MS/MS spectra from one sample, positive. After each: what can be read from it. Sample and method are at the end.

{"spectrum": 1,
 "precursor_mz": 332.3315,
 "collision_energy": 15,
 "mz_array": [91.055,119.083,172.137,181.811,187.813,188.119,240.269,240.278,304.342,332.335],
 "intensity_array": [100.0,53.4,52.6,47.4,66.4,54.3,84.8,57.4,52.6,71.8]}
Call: [M]+ of C23H42N; a weak lead is Benzyl-dimethyl-tetradecylammonium, CCCCCCCCCCCCCC[N+](C)(C)Cc1ccccc1 or something close to it. Much of the strong signal is not assigned to this ion. RT 13.0 min.

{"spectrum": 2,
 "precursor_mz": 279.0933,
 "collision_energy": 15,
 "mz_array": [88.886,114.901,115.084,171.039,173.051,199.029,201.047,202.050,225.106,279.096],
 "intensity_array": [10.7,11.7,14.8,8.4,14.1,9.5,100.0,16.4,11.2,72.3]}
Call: [M+H]+ of C18H15OP; best candidate, uncertain: Triphenylphosphine oxide, O=P(c1ccccc1)(c1ccccc1)c1ccccc1. RT 13.3 min.
Structure candidates for C18H15OP [M+H]+, most likely first: Triphenylphosphine oxide, O=P(c1ccccc1)(c1ccccc1)c1ccccc1, p=0.62; none of these, p=0.38
Peak formulas, by exact mass: m/z 199.029 C12H8OP+ (C6H8 lost); m/z 201.047 C12H10OP+ (C6H6 lost)

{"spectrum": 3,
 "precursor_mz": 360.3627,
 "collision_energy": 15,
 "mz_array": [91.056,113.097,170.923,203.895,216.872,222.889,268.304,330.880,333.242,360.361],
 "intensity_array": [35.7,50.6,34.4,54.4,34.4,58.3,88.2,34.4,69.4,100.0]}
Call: Tentative composition C25H46N+. A better scan would help confirm this. Much of the strong signal is not assigned to this ion. RT 13.5 min.

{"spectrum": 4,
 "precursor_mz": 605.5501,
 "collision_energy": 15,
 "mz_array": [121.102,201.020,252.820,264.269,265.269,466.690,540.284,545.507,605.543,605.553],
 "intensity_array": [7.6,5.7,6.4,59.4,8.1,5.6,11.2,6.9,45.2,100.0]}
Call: Tentative composition C39H73O4+. RT 13.7 min.

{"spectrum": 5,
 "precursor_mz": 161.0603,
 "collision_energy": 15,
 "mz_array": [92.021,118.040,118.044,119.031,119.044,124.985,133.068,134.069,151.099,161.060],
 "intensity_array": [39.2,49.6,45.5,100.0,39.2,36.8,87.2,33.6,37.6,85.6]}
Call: Tentative composition C10H9O2+. A better scan would help confirm this. Much of the strong signal is not assigned to this ion. RT 13.9 min.

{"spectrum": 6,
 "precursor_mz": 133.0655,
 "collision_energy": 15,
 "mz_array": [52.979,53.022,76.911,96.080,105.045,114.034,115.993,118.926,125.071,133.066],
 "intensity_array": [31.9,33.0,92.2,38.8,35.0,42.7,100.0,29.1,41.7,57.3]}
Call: Tentative composition C9H9O+. May be an in-source fragment. Much of the strong signal is not assigned to this ion. RT 13.9 min.

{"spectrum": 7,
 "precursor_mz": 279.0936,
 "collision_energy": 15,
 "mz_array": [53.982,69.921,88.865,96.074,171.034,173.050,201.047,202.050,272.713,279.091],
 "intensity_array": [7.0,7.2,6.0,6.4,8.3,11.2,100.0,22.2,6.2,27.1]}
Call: [M+H]+ of C18H15OP; best candidate, uncertain: Triphenylphosphine oxide, O=P(c1ccccc1)(c1ccccc1)c1ccccc1. RT 14.0 min.
Structure candidates for C18H15OP [M+H]+, most likely first: Triphenylphosphine oxide, O=P(c1ccccc1)(c1ccccc1)c1ccccc1, p=0.62; none of these, p=0.38
Peak formulas, by exact mass: m/z 201.047 C12H10OP+ (C6H6 lost); m/z 279.091 C18H16OP+ precursor

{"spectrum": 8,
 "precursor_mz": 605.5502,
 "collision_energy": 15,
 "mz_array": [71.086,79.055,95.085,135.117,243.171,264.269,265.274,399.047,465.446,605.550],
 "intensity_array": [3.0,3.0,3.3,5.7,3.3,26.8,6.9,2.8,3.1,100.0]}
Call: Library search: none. No confident formula. RT 14.2 min.

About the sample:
Instrument: Waters SYNAPT G2-S
